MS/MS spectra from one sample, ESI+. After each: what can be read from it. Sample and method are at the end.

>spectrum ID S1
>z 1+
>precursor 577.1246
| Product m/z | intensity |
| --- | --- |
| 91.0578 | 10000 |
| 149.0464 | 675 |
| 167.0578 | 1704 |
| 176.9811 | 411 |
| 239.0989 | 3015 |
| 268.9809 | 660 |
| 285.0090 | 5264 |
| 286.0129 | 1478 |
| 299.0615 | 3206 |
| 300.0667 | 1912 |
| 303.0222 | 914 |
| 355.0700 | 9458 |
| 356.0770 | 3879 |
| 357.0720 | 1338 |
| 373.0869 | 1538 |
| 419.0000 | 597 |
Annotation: Reads as siloxane background ion. It comes off at 4 s.

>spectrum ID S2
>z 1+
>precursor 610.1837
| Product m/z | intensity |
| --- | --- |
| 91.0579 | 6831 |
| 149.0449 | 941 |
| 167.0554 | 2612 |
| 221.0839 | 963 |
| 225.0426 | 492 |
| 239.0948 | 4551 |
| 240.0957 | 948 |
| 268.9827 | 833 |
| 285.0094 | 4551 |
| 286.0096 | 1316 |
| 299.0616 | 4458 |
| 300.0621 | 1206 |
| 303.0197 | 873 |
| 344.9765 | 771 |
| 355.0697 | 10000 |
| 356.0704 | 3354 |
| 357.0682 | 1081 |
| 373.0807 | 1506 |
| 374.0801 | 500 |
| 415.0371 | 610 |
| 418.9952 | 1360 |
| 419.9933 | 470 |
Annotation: Reads as siloxane background ion. It comes off at 46 s.

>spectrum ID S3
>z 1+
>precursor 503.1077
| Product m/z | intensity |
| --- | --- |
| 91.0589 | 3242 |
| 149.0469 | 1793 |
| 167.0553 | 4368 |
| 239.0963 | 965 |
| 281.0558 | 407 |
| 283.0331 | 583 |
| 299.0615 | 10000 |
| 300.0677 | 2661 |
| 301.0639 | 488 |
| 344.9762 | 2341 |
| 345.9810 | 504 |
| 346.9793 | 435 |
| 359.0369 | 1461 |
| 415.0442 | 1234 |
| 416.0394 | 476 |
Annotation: Reads as siloxane background ion. It comes off at 77 s.

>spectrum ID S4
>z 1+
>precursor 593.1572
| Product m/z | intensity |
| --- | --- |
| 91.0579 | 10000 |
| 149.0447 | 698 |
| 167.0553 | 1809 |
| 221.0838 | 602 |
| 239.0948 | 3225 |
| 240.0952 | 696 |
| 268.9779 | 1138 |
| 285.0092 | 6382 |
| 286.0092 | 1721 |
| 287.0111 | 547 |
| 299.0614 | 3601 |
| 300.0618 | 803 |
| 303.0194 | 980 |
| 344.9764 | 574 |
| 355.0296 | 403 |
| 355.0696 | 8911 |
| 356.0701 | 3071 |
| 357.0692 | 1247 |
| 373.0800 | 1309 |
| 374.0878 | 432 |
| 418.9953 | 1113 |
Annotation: Reads as siloxane background ion. It comes off at 19 s.

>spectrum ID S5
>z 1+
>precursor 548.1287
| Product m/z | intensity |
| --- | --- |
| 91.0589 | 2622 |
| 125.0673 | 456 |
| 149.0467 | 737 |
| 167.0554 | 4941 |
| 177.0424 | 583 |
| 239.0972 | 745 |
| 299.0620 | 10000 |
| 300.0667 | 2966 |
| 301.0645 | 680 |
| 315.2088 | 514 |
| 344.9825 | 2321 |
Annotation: Reads as siloxane background ion. It comes off at 26 s.

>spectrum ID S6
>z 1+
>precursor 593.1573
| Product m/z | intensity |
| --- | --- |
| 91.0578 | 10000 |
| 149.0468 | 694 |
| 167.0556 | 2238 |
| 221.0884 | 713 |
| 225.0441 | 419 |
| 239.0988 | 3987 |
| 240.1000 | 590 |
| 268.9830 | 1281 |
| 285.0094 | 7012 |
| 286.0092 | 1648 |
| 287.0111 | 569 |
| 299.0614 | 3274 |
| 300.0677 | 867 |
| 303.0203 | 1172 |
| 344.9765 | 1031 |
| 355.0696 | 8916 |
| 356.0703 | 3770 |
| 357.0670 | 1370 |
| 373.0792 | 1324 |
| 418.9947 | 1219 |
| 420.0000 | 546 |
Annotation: Reads as siloxane background ion. It comes off at 52 s.

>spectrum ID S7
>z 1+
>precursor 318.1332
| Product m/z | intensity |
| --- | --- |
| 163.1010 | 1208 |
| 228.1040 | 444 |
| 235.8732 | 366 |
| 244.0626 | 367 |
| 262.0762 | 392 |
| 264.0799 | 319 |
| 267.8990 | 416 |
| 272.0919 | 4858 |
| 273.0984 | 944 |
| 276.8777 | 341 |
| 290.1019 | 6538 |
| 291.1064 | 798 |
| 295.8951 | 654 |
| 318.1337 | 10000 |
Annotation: Formula candidates: C17H20NO5+ (score 0.41, explains 34%). Mass differences fit C2H4 to 290.1019, C2H6O to 272.0919. It comes off at 65 s.

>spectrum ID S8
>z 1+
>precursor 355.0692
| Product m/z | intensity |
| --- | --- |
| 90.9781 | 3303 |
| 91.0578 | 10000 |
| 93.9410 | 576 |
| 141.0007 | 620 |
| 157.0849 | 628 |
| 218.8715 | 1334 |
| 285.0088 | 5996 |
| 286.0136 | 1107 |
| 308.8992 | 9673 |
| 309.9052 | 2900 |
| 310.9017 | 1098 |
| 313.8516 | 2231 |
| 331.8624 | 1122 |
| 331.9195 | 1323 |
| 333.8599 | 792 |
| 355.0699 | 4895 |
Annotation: Reads as inorganic or metal-containing ion. It comes off at 43 s.

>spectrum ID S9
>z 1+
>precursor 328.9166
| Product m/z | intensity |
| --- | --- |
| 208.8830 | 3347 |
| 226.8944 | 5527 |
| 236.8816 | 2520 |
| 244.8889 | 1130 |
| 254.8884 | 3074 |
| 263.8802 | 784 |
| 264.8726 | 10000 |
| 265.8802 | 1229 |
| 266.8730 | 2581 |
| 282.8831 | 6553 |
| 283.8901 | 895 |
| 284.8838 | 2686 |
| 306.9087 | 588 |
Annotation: Reads as inorganic or metal-containing ion. It comes off at 36 s.

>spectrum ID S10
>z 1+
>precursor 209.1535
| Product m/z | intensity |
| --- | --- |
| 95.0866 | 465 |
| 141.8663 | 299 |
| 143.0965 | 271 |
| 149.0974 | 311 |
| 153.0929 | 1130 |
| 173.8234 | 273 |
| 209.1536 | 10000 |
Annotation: Ion formula probably C13H21O2+. It comes off at 5 s.

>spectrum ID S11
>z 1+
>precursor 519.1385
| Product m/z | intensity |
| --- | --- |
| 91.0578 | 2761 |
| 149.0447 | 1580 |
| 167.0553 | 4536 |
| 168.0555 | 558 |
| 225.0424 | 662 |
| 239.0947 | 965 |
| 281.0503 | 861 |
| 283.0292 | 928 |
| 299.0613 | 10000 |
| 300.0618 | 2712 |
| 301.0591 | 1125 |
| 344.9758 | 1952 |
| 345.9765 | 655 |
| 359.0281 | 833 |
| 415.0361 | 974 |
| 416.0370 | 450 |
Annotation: Reads as siloxane background ion. It comes off at 67 s.

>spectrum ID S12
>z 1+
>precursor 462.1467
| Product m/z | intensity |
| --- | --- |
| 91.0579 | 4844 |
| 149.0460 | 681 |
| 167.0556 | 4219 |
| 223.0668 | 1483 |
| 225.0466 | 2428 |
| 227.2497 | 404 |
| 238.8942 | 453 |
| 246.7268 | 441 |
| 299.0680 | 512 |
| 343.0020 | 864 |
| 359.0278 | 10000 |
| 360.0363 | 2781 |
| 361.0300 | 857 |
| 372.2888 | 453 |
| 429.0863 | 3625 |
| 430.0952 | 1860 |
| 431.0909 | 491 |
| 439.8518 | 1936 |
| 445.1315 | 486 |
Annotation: Reads as siloxane background ion. It comes off at 41 s.

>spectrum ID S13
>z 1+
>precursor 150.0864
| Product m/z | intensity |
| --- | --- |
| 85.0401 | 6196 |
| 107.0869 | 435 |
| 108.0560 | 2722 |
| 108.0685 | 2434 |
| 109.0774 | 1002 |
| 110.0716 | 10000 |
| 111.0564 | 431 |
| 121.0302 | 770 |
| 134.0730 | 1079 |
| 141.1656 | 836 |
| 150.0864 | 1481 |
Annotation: No confident match or formula. It comes off at 22 s.

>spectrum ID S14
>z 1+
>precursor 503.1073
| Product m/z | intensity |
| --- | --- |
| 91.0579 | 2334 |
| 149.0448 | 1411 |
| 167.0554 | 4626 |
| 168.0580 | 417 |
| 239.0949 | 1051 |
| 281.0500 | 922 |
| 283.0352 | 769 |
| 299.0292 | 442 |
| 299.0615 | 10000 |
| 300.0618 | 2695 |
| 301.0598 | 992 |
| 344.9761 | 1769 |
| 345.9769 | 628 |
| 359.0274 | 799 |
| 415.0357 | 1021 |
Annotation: Reads as siloxane background ion. It comes off at 9 s.

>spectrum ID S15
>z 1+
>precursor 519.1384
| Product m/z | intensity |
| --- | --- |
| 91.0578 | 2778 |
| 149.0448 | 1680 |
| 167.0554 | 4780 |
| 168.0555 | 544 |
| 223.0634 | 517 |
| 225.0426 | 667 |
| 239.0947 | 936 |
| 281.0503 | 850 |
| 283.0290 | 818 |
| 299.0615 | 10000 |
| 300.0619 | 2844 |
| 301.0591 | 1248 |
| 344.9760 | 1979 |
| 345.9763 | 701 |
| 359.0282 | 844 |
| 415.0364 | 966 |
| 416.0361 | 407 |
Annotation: Reads as siloxane background ion. It comes off at 28 s.

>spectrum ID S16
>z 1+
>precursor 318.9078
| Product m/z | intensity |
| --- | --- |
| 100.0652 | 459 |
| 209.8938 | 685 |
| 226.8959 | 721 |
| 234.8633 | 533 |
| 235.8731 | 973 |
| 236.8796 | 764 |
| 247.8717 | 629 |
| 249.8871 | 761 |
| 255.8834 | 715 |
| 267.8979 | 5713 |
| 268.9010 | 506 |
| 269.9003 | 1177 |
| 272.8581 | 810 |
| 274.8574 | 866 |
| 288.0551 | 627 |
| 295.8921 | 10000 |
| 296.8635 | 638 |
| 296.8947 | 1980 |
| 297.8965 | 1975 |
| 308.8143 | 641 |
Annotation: Reads as inorganic or metal-containing ion. It comes off at 37 s.

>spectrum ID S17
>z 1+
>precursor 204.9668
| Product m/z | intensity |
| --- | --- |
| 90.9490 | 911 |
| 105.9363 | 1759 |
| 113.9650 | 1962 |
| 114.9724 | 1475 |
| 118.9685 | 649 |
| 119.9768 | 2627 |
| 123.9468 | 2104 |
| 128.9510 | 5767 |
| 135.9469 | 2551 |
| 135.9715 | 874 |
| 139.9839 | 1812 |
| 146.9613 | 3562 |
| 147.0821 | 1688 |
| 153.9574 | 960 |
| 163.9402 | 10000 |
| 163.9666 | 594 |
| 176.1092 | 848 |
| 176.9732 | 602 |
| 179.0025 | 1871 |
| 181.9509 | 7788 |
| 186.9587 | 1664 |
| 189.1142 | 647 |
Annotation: Reads as inorganic or metal-containing ion. It comes off at 46 s.

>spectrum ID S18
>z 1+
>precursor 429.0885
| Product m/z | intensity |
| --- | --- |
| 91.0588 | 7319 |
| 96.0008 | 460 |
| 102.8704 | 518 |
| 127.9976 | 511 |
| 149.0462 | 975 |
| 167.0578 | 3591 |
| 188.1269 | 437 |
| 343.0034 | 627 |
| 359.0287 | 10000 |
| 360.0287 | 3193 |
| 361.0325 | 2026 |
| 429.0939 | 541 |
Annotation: Reads as siloxane background ion. It comes off at 26 s.

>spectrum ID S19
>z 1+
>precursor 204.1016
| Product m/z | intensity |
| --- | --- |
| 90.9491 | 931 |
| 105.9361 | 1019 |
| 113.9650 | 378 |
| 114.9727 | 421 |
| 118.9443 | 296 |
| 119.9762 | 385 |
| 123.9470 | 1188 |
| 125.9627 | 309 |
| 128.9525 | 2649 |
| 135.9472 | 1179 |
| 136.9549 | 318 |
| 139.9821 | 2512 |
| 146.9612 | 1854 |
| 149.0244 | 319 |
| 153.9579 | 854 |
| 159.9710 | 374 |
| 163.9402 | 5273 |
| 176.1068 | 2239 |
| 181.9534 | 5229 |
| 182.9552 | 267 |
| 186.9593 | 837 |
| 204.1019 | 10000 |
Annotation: Reads as inorganic or metal-containing ion. It comes off at 58 s.

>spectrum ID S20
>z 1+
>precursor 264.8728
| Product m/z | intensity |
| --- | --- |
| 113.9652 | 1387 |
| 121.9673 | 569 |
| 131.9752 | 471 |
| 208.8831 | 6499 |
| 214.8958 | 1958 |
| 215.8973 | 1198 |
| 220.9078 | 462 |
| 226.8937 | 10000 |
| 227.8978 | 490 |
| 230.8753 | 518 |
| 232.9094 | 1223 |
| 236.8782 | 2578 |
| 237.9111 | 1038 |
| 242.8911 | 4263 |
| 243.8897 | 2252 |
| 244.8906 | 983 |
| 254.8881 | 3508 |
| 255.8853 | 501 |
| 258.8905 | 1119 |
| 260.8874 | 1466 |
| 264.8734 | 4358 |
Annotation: Reads as inorganic or metal-containing ion. It comes off at 34 s.

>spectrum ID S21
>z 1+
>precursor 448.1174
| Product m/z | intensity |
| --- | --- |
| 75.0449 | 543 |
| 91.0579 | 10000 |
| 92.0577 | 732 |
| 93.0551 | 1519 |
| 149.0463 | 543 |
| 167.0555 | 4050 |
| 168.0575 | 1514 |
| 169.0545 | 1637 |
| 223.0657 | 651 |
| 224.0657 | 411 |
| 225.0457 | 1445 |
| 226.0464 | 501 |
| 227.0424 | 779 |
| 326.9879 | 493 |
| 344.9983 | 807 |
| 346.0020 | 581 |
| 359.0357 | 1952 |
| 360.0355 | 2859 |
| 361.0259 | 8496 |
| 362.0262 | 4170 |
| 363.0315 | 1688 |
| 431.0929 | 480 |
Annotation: Reads as metal adduct ion. It comes off at 11 s.

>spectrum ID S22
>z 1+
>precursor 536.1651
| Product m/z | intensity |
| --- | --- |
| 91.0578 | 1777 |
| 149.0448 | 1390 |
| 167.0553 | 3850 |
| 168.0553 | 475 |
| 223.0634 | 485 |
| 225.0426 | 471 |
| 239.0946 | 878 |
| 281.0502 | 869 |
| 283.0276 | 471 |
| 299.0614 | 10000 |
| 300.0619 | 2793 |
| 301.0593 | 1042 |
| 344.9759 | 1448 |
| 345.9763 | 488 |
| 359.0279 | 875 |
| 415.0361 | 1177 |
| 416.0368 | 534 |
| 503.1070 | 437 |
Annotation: Reads as siloxane background ion. It comes off at 64 s.

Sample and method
Instrument: Q Exactive
Preparation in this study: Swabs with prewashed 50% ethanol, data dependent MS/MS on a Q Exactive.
Run details: run type: pooled QC
Study: MS Group 4 Person 4.1 through 4.4
MassIVE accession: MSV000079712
